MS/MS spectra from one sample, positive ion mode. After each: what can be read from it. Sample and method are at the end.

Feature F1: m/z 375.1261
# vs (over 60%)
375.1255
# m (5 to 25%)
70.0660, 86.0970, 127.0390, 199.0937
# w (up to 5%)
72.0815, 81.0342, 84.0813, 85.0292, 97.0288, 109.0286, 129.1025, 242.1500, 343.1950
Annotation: Precursor loses C6H8O6 to 199.0937. By mass alone: 127.0390 C6H7O3+, 86.0970 C5H12N+, 84.0813 C5H10N+. Formula: undetermined. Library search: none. CE 27.5.

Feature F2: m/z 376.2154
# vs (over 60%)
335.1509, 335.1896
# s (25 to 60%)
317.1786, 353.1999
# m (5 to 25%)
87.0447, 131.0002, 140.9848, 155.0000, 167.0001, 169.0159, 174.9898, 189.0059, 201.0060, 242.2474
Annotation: By mass alone: 87.0447 C4H7O2+. Formula: undetermined. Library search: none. CE 27.5.

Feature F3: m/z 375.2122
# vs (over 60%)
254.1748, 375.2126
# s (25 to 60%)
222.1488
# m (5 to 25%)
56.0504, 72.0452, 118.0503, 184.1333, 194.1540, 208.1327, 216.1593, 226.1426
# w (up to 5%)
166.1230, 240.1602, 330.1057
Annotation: By mass alone: 166.1230 C10H16NO+, 118.0503 C4H8NO3+. Tentative formulas, best first: C17H31N2O7+ 0.59. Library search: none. CE 27.5.

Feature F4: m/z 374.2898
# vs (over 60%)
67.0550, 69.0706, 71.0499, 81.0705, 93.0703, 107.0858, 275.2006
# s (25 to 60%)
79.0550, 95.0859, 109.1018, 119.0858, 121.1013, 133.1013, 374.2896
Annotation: Likely formula C20H36O5 ([M+NH4]+, ion C20H40NO5+). Confidence 0.83. CE 27.5.

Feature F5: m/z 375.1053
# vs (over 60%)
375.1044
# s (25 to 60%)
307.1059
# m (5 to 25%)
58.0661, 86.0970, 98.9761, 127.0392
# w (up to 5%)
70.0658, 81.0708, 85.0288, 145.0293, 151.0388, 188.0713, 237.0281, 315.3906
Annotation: By mass alone: 127.0392 C6H7O3+, 86.0970 C5H12N+, 70.0658 C4H8N+. Formula: undetermined. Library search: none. CE 27.5.

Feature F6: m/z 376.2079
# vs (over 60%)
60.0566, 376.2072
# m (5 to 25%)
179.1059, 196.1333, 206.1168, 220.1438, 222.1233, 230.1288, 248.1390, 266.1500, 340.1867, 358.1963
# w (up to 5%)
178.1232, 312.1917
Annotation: Precursor loses 2 H2O to 340.1867. Tentative formulas, best first: C16H30N3O7+ 0.81. The first would be C16H29N3O7 as [M+H]+. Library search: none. CE 27.5.

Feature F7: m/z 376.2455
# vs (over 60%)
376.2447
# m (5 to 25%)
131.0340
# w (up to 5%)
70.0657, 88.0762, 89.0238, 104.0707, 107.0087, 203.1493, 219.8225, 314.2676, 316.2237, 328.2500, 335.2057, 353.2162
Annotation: Tentative composition C20H35NNaO4+. Confidence 0.64. CE 27.5.

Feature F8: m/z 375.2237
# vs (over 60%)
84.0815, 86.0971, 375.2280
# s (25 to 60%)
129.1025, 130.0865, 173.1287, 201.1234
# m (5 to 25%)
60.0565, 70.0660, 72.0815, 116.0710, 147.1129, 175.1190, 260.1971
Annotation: By mass alone: 129.1025 C6H13N2O+, 86.0971 C5H12N+, 84.0815 C5H10N+. Tentative formulas, best first: C16H31N4O6+ 0.37. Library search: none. CE 27.5.

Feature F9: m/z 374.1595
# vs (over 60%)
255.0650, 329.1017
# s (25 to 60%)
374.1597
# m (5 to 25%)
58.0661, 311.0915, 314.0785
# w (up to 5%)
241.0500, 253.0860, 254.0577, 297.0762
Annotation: Precursor loses C2H7N to 329.1017. Peaks explained: 329.1017 C18H17O6+, 255.0650 C15H11O4+. Tentative composition C20H24NO6+. Confidence 0.83. CE 27.5.

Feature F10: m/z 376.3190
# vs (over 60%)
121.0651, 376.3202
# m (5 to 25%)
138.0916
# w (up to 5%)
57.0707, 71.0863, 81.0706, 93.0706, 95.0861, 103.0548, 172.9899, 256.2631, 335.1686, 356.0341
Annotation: By mass alone: 138.0916 C8H12NO+, 121.0651 C8H9O+. Formula: undetermined. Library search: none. CE 27.5.

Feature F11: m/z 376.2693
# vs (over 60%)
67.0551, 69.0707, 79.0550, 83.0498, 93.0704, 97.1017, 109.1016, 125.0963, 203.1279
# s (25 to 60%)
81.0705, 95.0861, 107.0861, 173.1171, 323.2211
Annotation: Likely formula C19H34O6 ([M+NH4]+, ion C19H38NO6+). Confidence 0.81. CE 27.5.

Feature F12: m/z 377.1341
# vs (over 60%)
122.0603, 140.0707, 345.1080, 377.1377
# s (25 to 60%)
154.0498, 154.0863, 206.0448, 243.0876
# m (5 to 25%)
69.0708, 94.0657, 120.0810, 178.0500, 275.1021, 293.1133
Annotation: Precursor loses CH4O to 345.1080. By mass alone: 154.0498 C7H8NO3+, 140.0707 C7H10NO2+, 122.0603 C7H8NO+. Tentative formulas, best first: C18H21N2O7+ 0.71. The first would be C18H20N2O7 as [M+H]+. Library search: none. CE 27.5.

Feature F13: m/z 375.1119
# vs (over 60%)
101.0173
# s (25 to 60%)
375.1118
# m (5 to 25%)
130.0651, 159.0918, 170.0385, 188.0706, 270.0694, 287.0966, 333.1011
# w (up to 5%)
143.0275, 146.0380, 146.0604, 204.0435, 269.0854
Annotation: Precursor loses C2H2O to 333.1011. Likely formula C17H18N4O4S ([M+H]+, ion C17H19N4O4S+). Confidence 0.88. CE 27.5.
Ranked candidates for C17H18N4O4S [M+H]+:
  COc1ccc(CCN2C(=O)NC(CC(=O)Nc3nccs3)C2=O)cc1 (46%)
  something else (54%)

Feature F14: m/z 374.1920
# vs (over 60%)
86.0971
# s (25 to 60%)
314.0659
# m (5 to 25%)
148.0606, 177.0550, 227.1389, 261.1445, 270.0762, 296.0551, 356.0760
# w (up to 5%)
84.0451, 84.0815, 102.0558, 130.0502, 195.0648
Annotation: Tentative composition C16H28N3O7+. Confidence 0.58. CE 27.5.

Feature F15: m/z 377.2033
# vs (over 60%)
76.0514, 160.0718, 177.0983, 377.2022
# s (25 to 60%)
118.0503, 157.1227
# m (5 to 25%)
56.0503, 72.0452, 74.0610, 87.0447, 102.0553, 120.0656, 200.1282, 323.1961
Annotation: Fragment formulas: 177.0983 C5H13N4O3+, 160.0718 C5H10N3O3+, 118.0503 C4H8NO3+. Tentative composition C15H29N4O7+. Confidence 0.58. CE 27.5.
Ranked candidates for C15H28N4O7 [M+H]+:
  CC(C)(C)OC(=O)NC(N)=NOCCC(NC(=O)OC(C)(C)C)C(=O)O (14%)
  CC(C)(C)OC(=O)N(C(=O)OC(C)(C)C)C(CCON=C(N)N)C(=O)O (4%)
  something else (82%)

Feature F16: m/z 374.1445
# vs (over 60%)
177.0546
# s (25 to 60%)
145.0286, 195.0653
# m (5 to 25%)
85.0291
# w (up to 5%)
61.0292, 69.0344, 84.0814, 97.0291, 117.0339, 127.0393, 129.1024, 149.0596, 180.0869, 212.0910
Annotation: [M+NH4]+ of C16H20O9; a weak lead is COc1cc(C=CC(=O)O)ccc1OC1OC(CO)C(O)C(O)C1O or something close to it. Confidence 0.61. CE 27.5.
Ranked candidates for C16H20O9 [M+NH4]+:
  COc1cc(C=CC(=O)O)ccc1OC1OC(CO)C(O)C(O)C1O (61%)
  Feruloyl Hexoside, COc1cc(C=CC(=O)OC2OC(CO)C(O)C(O)C2O)ccc1O (12%)
  something else (27%)

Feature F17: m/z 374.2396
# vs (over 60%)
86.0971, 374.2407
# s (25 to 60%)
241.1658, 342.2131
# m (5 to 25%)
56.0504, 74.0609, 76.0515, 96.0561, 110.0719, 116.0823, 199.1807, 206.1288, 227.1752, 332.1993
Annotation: Precursor loses CH4O to 342.2131. By mass alone: 116.0823 C4H10N3O+, 96.0561 C4H6N3+, 86.0971 C5H12N+. Tentative formulas, best first: C16H32N5O5+ 0.79. The first would be C16H31N5O5 as [M+H]+. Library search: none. CE 27.5.

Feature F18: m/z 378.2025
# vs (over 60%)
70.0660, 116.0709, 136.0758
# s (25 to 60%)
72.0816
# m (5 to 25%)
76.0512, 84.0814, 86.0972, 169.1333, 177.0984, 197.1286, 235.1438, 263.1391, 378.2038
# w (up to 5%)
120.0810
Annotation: [M+H]+ of C19H27N3O5; a weak lead is Tyr-Val-Pro, CC(C)C(NC(=O)C(N)Cc1ccc(O)cc1)C(=O)N1CCCC1C(=O)O or something close to it. Confidence 0.52. CE 27.5.
Ranked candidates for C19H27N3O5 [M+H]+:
  Val-Tyr-Pro, CC(C)C(N)C(=O)NC(Cc1ccc(O)cc1)C(=O)N1CCCC1C(=O)O (27%)
  Tyr-Val-Pro, CC(C)C(NC(=O)C(N)Cc1ccc(O)cc1)C(=O)N1CCCC1C(=O)O (20%)
  something else (53%)

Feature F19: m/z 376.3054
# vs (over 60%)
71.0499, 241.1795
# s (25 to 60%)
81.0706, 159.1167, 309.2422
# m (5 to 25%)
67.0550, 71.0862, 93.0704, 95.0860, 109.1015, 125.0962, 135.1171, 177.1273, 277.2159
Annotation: Likely formula C20H38O5 ([M+NH4]+, ion C20H42NO5+). Confidence 0.87. CE 27.5.

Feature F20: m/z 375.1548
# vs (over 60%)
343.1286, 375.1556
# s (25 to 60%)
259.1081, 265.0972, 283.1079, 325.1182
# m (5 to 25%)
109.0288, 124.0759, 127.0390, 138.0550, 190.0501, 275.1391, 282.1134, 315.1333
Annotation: Precursor loses CH4O to 343.1286, C2H4O2 to 315.1333. Likely formula C19H22N2O6 ([M+H]+, ion C19H23N2O6+). Confidence 0.77. CE 27.5.

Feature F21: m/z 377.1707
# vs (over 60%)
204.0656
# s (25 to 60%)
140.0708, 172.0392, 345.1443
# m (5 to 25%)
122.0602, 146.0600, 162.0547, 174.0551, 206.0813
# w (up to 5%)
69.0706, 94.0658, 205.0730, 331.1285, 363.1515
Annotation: Precursor loses CH4O to 345.1443. Main product ions: 345.1443 C18H21N2O5+, 204.0656 C11H10NO3+, 140.0708 C7H10NO2+. Likely formula C19H24N2O6 ([M+H]+, ion C19H25N2O6+). Confidence 0.73. CE 27.5.

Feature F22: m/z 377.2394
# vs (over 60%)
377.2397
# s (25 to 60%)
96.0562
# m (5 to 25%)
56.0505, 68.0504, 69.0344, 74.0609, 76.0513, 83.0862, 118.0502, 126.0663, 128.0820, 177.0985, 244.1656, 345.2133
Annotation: Precursor loses CH4O to 345.2133. Fragment formulas: 345.2133 C15H29N4O5+, 244.1656 C11H22N3O3+, 96.0562 C4H6N3+. Tentative composition C16H33N4O6+. Confidence 0.65. CE 27.5.

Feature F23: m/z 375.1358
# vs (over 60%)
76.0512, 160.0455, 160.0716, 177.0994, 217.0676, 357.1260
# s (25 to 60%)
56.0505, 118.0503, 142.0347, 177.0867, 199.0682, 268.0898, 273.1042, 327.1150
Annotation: Precursor loses H2O to 357.1260. By mass alone: 118.0503 C4H8NO3+. Formula: undetermined. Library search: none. CE 27.5.

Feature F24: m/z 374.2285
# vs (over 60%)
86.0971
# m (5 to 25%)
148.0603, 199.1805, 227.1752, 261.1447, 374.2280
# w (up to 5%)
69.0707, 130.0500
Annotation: Peaks explained: 227.1752 C12H23N2O2+, 199.1805 C11H23N2O+, 148.0603 C5H10NO4+, 86.0971 C5H12N+. [M+H]+ of C17H31N3O6; a weak lead is Ile-Ile-Glu, CCC(C)C(N)C(=O)NC(C(=O)NC(CCC(=O)O)C(=O)O)C(C)CC or something close to it. Confidence 0.51. CE 27.5.
Ranked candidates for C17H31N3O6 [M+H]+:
  Ile-Ile-Glu, CCC(C)C(N)C(=O)NC(C(=O)NC(CCC(=O)O)C(=O)O)C(C)CC (16%)
  Leu-Leu-Glu, CC(C)CC(N)C(=O)NC(CC(C)C)C(=O)NC(CCC(=O)O)C(=O)O (10%)
  Ile-Leu-Glu, CCC(C)C(N)C(=O)NC(CC(C)C)C(=O)NC(CCC(=O)O)C(=O)O (7%)
  Leu-Ile-Glu, CCC(C)C(NC(=O)C(N)CC(C)C)C(=O)NC(CCC(=O)O)C(=O)O (5%)
  something else (62%)

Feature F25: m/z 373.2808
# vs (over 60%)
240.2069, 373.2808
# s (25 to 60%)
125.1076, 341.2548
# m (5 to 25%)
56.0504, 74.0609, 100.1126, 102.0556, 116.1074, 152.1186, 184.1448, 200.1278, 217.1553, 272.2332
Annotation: Precursor loses CH4O to 341.2548. Main product ions: 341.2548 C17H33N4O3+, 240.2069 C13H26N3O+, 200.1278 C10H18NO3+, 152.1186 C8H14N3+, 125.1076 C7H13N2+, 116.1074 C6H14NO+. Tentative composition C18H37N4O4+. Confidence 0.62. CE 27.5.

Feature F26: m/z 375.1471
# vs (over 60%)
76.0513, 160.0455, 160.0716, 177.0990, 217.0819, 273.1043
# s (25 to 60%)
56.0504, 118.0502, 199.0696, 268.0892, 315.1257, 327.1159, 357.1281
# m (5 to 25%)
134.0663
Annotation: Precursor loses C2H4O2 to 315.1257. By mass alone: 118.0502 C4H8NO3+. Formula: undetermined. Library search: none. CE 27.5.

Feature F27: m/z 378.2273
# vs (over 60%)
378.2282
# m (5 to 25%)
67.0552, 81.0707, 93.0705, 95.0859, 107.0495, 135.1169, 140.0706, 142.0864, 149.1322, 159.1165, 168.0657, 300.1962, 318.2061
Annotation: Precursor loses C2H4O2 to 318.2061. Likely formula C21H31NO5 ([M+H]+, ion C21H32NO5+). Confidence 0.72. CE 27.5.

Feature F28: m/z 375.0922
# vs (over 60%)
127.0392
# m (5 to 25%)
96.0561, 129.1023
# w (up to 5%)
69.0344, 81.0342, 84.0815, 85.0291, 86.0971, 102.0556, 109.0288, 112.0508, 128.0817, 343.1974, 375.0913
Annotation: By mass alone: 129.1023 C6H13N2O+, 127.0392 C6H7O3+, 96.0561 C4H6N3+. Formula: undetermined. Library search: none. CE 27.5.

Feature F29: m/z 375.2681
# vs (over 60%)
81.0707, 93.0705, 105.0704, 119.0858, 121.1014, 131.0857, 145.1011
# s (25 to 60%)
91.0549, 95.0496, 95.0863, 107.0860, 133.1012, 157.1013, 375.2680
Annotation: Tentative composition C27H35O+. Confidence 0.74. CE 27.5.
Ranked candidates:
  3-hydroxy-10'-apo-alpha-carotenal, CC(C=CC=O)=CC=CC=C(C)C=CC=C(C)C=CC1C(C)=CC(O)CC1(C)C as [M+H-H2O]+ (13%)
  CC(C=CC=O)=CC=CC=C(C)C=CC=C(C)C=CC1C(C)=CC=CC1(C)C as [M+H]+ (in silico) (9%)
  something else (78%)

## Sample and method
Organism listed for the study: Astragalus membranaceus
Acquired on: Q Exactive
Data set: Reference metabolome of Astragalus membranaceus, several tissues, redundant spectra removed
